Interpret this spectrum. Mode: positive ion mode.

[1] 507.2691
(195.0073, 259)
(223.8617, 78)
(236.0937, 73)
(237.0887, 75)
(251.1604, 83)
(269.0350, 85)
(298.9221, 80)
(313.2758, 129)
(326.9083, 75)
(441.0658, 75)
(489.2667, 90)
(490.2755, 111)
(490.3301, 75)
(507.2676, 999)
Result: Composition C22H45NaO9P+; not identified further. Another ion of the same compound would help confirm this. RT 4.9 min.

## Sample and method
Organism: Cyanobacteria
Mass spectrometer: maXis
Preparation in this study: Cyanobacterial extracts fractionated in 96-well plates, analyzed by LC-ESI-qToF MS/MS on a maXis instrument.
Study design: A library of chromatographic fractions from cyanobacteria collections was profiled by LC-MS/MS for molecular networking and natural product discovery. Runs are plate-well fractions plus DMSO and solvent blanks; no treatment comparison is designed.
Method: LC-ESI-qToF MS/MS, maXis
Project: Cyanobacteria
Accession: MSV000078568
